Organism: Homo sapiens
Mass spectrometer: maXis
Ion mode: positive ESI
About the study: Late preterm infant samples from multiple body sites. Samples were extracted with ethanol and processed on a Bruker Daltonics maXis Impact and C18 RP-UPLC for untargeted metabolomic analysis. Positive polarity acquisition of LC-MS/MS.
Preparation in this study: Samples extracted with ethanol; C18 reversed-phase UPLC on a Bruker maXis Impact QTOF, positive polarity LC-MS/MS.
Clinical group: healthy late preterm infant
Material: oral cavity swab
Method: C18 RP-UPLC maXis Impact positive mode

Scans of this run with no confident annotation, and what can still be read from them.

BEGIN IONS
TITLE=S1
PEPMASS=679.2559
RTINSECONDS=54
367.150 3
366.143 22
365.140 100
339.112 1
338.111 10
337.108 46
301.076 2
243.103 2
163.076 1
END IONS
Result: Candidate ion formulas, none certain: C40H39O10+ (96% of fragment height); C33H43O15+ (100% of fragment height). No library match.

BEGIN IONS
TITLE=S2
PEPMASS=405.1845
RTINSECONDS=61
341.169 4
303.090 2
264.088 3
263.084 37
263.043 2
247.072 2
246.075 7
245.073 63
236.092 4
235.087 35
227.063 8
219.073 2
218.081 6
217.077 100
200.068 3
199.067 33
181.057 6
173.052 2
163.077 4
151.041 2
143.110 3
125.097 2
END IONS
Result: Candidate ion formulas, none certain: C21H26FN2O5+ (94% of fragment height). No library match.

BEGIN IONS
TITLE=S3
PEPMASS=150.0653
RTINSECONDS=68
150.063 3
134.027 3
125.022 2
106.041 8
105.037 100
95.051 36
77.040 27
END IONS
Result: Ion formula probably C7H8N3O+. A better scan would help confirm this. Much of the strong signal is not assigned to this ion.

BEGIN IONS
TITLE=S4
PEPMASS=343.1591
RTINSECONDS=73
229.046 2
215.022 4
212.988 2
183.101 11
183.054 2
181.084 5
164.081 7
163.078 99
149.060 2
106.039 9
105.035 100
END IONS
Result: [M+H]+ of C20H22O5; best candidate, uncertain: Di(propylene glycol) dibenzoate, CC(COCC(C)OC(=O)c1ccccc1)OC(=O)c1ccccc1. Likely class: Benzene and substituted derivatives. (p = 0.60).
Peak assignments: 105.035: C7H5O+; 163.078: C10H11O2+ loss of C10H12O3; 183.101: C10H15O3+ loss of C10H8O2
Possible structures for C20H22O5 [M+H]+ (probability): Di(propylene glycol) dibenzoate, CC(COCC(C)OC(=O)c1ccccc1)OC(=O)c1ccccc1 60%; 2-(2-benzoyloxypropoxy)propyl benzoate, CC(COC(=O)c1ccccc1)OCC(C)OC(=O)c1ccccc1 11%; 3-(3-benzoyloxypropoxy)propyl benzoate, O=C(OCCCOCCCOC(=O)c1ccccc1)c1ccccc1 10%; 2-(1-benzoyloxypropan-2-yloxy)propyl benzoate, CC(COC(=O)c1ccccc1)OC(C)COC(=O)c1ccccc1 9%; not listed 10%

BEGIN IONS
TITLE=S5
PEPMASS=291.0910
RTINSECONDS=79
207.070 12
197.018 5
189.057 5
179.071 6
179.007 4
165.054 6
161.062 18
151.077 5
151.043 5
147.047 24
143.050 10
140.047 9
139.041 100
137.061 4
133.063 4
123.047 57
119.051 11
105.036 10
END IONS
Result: [M+H]+ of C15H14O6, probably epicatechin, Oc1cc(O)c2c(c1)OC(c1ccc(O)c(O)c1)C(O)C2. Likely class: Flavonoids. (p = 0.82).
Peak assignments: 105.036: C7H5O+ loss of C8H10O5; 119.051: C8H7O+ loss of C7H8O5; 137.061: C8H9O2+ loss of C7H6O4; 139.041: C7H7O3+ loss of C8H8O3; 143.050: C10H7O+ loss of C5H8O5; 151.077: C9H11O2+ loss of C6H4O4; 161.062: C10H9O2+ loss of C5H6O4; 165.054: C9H9O3+ loss of C6H6O3; 179.071: C10H11O3+ loss of C5H4O3; 189.057: C11H9O3+ loss of C4H6O3
Possible structures for C15H14O6 [M+H]+ (probability): epicatechin, Oc1cc(O)c2c(c1)OC(c1ccc(O)c(O)c1)C(O)C2 82%; not listed 18%

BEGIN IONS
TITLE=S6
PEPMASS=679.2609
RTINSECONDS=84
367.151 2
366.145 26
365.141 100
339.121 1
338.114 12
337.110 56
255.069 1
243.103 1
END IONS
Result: Candidate ion formulas, none certain: C33H43O15+ (100% of fragment height). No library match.

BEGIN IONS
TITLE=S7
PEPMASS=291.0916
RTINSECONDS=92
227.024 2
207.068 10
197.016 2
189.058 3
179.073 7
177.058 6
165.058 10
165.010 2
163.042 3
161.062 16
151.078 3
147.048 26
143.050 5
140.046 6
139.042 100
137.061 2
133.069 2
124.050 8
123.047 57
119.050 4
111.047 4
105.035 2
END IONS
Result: Candidate ion formulas, none certain: C13H15N4O2S+ (92% of fragment height). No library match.

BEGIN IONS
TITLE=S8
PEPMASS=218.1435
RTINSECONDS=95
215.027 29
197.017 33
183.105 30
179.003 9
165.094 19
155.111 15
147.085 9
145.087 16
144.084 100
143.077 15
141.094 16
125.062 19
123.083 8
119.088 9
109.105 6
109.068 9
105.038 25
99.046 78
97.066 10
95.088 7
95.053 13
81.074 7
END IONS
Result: Precursor loses H2O + NH3 to 183.105. Small ions: 95.088 C7H11+. No confident formula. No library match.

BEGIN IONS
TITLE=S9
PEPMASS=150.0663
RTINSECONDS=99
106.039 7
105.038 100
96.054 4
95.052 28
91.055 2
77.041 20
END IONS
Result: C7H8N3O+; most likely C7H7N3O as [M+H]+. No structure assigned. Much of the strong signal is not assigned to this ion.

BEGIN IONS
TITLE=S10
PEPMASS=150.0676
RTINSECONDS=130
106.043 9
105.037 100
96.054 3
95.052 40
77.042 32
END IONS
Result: Ion formula probably C7H8N3O+. A better scan would help confirm this. Much of the strong signal is not assigned to this ion.

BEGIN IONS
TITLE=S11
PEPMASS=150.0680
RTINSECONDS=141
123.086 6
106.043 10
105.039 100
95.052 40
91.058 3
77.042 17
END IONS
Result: C7H8N3O+; most likely C7H7N3O as [M+H]+. No structure assigned. Much of the strong signal is not assigned to this ion.

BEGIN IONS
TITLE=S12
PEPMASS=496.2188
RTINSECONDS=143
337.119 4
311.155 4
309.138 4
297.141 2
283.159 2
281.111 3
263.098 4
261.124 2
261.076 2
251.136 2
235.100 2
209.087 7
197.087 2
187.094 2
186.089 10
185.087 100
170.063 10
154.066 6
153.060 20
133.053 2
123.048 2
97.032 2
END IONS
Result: Candidate ion formulas, none certain: C21H38NO10S+ (97% of fragment height). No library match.

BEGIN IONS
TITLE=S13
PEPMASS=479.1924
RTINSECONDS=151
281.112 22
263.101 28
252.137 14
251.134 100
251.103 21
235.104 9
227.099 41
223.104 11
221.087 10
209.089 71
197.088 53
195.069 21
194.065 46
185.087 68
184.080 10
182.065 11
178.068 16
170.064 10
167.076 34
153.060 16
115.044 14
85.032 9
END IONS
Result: Candidate ion formulas, none certain: C25H27N4O6+ (96% of fragment height). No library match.

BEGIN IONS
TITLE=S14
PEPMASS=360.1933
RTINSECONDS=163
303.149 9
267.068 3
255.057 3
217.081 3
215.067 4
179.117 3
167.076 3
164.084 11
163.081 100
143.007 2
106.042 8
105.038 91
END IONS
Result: Composition C19H26N3O4+; not identified further. A better scan would help confirm this. Much of the strong signal is not assigned to this ion.

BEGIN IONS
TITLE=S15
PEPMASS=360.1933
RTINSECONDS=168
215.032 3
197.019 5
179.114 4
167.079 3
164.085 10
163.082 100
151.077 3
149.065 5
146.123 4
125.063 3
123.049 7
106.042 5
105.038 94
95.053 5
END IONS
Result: Ion formula probably C16H30N3O4S+. A better scan would help confirm this.

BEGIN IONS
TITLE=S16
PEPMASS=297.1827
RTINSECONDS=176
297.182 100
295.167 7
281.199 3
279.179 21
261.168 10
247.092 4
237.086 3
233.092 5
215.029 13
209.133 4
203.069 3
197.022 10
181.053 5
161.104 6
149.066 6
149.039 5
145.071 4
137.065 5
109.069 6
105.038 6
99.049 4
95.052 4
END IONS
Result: Ion formula probably C15H25N2O4+. A better scan would help confirm this.

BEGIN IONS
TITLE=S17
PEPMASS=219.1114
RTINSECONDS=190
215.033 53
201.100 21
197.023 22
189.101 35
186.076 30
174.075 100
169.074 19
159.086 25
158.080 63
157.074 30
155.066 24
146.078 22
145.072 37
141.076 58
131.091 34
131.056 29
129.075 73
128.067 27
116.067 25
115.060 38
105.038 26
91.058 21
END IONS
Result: Precursor loses H2O to 201.100, CH2O to 189.101. No confident formula. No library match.

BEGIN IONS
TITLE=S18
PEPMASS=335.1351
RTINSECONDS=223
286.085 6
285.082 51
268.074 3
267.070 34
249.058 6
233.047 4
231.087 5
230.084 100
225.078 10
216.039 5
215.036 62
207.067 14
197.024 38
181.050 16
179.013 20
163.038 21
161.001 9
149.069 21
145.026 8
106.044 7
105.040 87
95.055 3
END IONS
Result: Candidate ion formulas, none certain: C15H19N4O5+ (83% of fragment height). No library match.

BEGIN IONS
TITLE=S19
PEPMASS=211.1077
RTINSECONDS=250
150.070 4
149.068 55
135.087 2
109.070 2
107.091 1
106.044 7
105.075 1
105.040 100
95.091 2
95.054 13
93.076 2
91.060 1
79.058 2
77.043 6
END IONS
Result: Ion formula probably C10H15N2O3+. This spectrum alone may not be enough to confirm it. Much of the strong signal is not assigned to this ion.

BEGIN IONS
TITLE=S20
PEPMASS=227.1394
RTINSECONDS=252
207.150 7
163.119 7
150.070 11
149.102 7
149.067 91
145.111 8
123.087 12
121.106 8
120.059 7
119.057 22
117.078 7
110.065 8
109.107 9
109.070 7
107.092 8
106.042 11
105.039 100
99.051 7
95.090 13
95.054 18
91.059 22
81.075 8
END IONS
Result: Ion formula probably C11H19N2O3+. This spectrum alone may not be enough to confirm it. Much of the strong signal is not assigned to this ion.

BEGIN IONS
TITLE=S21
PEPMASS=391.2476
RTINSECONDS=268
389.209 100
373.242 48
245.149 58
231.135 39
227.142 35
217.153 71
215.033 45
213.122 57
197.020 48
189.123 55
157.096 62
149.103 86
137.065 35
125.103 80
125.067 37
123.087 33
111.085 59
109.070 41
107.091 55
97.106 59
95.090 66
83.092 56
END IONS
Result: Ion formula probably C21H36NaO5+. Another ion of the same compound would help confirm this. Much of the strong signal is not assigned to this ion.

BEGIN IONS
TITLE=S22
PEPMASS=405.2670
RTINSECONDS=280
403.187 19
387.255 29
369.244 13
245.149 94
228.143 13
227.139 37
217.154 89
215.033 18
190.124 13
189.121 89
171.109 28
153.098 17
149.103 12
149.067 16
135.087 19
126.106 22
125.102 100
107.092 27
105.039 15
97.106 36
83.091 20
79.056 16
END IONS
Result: Ion formula probably C24H37O5+. A better scan would help confirm this. Much of the strong signal is not assigned to this ion.
